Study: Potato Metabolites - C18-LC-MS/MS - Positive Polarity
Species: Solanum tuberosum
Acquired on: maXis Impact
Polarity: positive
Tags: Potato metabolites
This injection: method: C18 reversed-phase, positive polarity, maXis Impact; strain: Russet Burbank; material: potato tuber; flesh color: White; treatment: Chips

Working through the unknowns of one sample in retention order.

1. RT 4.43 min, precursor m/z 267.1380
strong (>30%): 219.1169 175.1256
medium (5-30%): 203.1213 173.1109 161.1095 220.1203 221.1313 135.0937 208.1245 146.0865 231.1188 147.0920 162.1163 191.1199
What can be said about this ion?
Precursor loses CH2O2 to 221.1313, CH2O2 + H2O to 203.1213. Ranked ion formulas (unconfirmed): C10H23N2O4S+, score 0.49. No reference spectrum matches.

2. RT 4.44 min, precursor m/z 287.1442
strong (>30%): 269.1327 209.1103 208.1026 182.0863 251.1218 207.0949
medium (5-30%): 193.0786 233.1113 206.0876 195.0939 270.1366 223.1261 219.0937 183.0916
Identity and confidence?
Reads as calcium adduct ion (CaC15H23N2O+). Estimated probability 0.71.

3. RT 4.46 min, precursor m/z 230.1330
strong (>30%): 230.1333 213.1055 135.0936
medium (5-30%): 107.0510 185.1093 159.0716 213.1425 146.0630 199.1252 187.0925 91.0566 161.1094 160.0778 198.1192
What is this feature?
Precursor loses NH3 to 213.1055. No formula scored well. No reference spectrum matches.

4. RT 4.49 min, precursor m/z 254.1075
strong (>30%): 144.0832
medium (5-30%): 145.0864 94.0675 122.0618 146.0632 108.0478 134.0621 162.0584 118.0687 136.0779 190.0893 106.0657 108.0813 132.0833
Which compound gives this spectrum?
Fragments with one fitting formula: 108.0813 C7H10N+, 106.0657 C7H8N+. No formula scored well. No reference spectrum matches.

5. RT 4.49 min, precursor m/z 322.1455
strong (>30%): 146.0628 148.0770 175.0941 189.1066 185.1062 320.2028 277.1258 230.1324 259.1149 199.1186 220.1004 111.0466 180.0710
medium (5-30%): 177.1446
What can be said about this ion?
No formula scored well. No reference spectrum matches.

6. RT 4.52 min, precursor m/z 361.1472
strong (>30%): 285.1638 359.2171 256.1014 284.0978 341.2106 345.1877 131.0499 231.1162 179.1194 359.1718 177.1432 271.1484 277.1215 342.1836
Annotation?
No formula scored well. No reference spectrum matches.

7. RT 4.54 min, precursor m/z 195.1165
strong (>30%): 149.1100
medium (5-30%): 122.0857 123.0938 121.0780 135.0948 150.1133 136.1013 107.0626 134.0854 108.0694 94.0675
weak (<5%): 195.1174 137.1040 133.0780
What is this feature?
Precursor loses CH2O2 to 149.1100. Ranked ion formulas (unconfirmed): C7H19N2O2S+, score 0.50. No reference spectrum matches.

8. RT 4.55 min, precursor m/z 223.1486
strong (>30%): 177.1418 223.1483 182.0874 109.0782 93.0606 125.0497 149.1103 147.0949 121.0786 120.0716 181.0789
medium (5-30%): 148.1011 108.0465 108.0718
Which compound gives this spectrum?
No formula scored well. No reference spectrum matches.

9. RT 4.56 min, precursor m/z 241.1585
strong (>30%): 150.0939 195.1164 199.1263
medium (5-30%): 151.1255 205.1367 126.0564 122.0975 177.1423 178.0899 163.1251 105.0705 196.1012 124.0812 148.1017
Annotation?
Precursor loses 2 H2O to 205.1367, C2H6O to 195.1164, CH2O2 + H2O to 177.1423, C3H9NO2 to 150.0939. Fragments with one fitting formula: 105.0705 C8H9+. No formula scored well. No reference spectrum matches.

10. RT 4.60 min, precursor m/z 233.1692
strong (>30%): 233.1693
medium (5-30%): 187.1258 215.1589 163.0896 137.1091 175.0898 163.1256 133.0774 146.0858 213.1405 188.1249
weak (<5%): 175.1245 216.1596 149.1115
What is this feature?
Precursor loses H2O to 215.1589. Ranked ion formulas (unconfirmed): C11H25N2OS+, score 0.22. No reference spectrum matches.

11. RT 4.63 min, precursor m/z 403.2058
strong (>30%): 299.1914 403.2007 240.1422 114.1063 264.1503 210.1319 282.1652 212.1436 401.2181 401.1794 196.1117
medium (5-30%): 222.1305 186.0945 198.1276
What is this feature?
No formula scored well. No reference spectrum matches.

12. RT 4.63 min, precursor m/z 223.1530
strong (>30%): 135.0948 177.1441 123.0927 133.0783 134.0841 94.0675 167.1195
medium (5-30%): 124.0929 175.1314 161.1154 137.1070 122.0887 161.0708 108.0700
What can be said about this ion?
No formula scored well. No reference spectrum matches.

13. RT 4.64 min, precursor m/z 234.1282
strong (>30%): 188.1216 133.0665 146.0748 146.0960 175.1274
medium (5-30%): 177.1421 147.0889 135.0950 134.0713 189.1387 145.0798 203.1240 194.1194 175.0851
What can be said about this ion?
Precursor loses CH2O2 to 188.1216. No formula scored well. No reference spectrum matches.

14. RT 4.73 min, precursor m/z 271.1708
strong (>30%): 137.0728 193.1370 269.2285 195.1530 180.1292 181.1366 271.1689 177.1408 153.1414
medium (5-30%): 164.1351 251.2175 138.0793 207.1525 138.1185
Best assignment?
No formula scored well. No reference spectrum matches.

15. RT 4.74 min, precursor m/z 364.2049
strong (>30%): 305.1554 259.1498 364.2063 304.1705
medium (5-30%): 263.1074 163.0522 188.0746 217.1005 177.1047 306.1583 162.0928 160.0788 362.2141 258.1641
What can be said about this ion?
Ranked ion formulas (unconfirmed): C19H30N3O2S+, score 0.64. Top candidate: [M+H]+ of C19H29N3O2S. Under C19H30N3O2S+: fragments: 304.1705 C18H26NOS+, 259.1498 C17H23S+, 258.1641 C12H24N3OS+, 217.1005 C9H17N2O2S+, 188.0746 C8H14NO2S+, 177.1047 C7H17N2OS+, 160.0788 C7H14NOS+. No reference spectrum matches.

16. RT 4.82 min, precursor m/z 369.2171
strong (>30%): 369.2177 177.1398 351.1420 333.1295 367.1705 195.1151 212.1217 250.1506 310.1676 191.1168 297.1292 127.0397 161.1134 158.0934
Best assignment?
Tentative composition C22H29N2O3+.

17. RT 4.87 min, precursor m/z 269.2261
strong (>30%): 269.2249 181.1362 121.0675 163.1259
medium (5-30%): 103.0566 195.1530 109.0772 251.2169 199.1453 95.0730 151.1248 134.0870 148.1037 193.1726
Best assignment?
No formula scored well. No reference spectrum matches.

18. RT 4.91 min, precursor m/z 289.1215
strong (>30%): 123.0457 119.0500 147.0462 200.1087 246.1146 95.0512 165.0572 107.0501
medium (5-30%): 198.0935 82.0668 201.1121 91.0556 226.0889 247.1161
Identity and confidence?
Precursor loses HNCO to 246.1146. Fragments with one fitting formula: 107.0501 C7H7O+. No formula scored well. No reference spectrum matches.

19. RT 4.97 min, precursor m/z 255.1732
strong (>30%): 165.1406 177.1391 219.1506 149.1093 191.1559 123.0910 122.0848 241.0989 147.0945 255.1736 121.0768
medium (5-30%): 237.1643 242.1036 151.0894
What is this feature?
Precursor loses CH2O2 + H2O to 191.1559. No formula scored well. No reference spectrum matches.

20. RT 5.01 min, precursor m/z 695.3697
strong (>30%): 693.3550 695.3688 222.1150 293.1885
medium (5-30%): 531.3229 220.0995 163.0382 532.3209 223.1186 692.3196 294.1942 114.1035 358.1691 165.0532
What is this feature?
Tentative composition C37H51N4O9+. This scan alone may not settle the call. Estimated probability 0.62.
Annotated peaks: 695.3688 precursor; 531.3229 C33H43N2O4+; 222.1150 C15H14N2+•; 220.0995 C15H12N2+•; 163.0382 C9H7O3+

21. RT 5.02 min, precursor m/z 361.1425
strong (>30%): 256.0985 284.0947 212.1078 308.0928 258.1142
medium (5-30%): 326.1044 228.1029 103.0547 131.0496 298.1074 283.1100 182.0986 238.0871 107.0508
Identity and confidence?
Precursor loses H2O + NH3 to 326.1044. Fragments with one fitting formula: 103.0547 C8H7+. No formula scored well. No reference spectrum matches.

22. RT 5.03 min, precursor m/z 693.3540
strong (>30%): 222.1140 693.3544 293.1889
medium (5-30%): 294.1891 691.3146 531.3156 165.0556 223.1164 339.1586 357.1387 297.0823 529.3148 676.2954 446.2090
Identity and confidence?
Tentatively O=C(C=Cc1ccc(O)c(O)c1)NCCCN(CCCCNCCCNC(=O)CCc1ccc(O)c(O)c1)C(=O)CCc1ccc(O)c(O)c1 (C37H48N4O9, [M+H]+). Class: Phenols. This scan alone may not settle the call. Estimated probability 0.67.
Candidates for C37H48N4O9 [M+H]+, with the chance of each: O=C(C=Cc1ccc(O)c(O)c1)NCCCN(CCCCNCCCNC(=O)CCc1ccc(O)c(O)c1)C(=O)CCc1ccc(O)c(O)c1 (0.67); none of these (0.33)
Annotated peaks: 693.3544 precursor; 446.2090 C26H28N3O4+; 297.0823 C11H13N4O6+; 293.1889 C21H25O+; 222.1140 C12H16NO3+; 165.0556 C9H9O3+

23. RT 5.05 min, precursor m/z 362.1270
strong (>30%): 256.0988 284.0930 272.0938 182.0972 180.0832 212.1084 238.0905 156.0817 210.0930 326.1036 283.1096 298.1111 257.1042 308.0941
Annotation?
Reads as calcium adduct ion (CaC17H24NO5+). Estimated probability 0.54.

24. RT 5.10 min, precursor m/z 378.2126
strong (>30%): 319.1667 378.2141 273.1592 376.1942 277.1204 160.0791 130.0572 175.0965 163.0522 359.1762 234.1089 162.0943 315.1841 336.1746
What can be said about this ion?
No formula scored well. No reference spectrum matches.

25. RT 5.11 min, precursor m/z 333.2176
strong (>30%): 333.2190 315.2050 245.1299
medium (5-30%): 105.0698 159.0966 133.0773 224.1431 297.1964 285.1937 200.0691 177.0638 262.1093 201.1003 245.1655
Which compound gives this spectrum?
Tentative composition C19H29N2O3+. Estimated probability 0.59.
Annotated peaks: 333.2190 precursor; 315.2050 C19H27N2O2+ (H2O lost); 297.1964 C19H25N2O+ (2 H2O lost); 285.1937 C18H25N2O+ (CH4O2 lost); 245.1655 C15H21N2O+ (C4H8O2 lost); 245.1299 C14H17N2O2+ (C5H12O lost); 224.1431 C16H18N+; 105.0698 C8H9+

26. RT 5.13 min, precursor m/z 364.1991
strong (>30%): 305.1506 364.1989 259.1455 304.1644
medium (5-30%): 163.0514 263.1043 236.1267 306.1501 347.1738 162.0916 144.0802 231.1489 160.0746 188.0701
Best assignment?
Likely formula C17H25N5O4 ([M+H]+, ion C17H26N5O4+). Estimated probability 0.83.
Annotated peaks: 364.1989 precursor; 347.1738 C17H23N4O4+ (NH3 lost); 305.1506 C16H21N2O4+ (CH5N3 lost); 304.1644 C16H22N3O3+ (CH4N2O lost); 263.1043 C13H15N2O4+; 259.1455 C15H19N2O2+; 231.1489 C14H19N2O+; 188.0701 C11H10NO2+; 163.0514 C8H7N2O2+; 162.0916 C10H12NO+; 144.0802 C10H10N+

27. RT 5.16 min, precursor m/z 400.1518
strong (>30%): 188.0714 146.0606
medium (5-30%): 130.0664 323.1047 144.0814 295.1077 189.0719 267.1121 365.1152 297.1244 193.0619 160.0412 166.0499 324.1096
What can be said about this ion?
Likely formula C20H21N3O6 ([M+H]+, ion C20H22N3O6+). Class: Carboxylic acids and derivatives. Estimated probability 0.90.
Annotated peaks: 365.1152 C20H17N2O5+ (H2O + NH3 lost); 323.1047 C18H15N2O4+ (C2H7NO2 lost); 297.1244 C17H17N2O3+; 295.1077 C17H15N2O3+; 267.1121 C16H15N2O2+; 193.0619 C9H9N2O3+; 188.0714 C11H10NO2+; 166.0499 C8H8NO3+; 146.0606 C9H8NO+; 144.0814 C10H10N+

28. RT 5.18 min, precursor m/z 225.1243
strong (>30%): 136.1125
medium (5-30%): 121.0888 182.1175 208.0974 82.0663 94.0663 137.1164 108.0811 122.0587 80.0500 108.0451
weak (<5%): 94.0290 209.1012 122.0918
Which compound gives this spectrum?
Likely formula C11H16N2O3 ([M+H]+, ion C11H17N2O3+). This scan alone may not settle the call. Estimated probability 0.85.
Annotated peaks: 208.0974 C11H14NO3+ (NH3 lost); 182.1175 C10H16NO2+ (HNCO lost); 136.1125 C9H14N+ (C2H3NO3 lost); 121.0888 C8H11N+•; 108.0811 C7H10N+; 108.0451 C6H6NO+; 94.0663 C6H8N+; 94.0290 C5H4NO+; 82.0663 C5H8N+; 80.0500 C5H6N+

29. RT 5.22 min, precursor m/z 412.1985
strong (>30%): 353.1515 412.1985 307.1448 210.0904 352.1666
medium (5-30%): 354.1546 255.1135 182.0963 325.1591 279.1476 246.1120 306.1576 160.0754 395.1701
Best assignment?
Likely formula C21H25N5O4 ([M+H]+, ion C21H26N5O4+). Estimated probability 0.79.
Annotated peaks: 412.1985 precursor; 395.1701 C21H23N4O4+ (NH3 lost); 353.1515 C20H21N2O4+ (CH5N3 lost); 352.1666 C20H22N3O3+ (CH4N2O lost); 307.1448 C19H19N2O2+; 255.1135 C15H15N2O2+; 246.1120 C14H16NO3+; 210.0904 C14H12NO+; 182.0963 C13H12N+; 160.0754 C10H10NO+
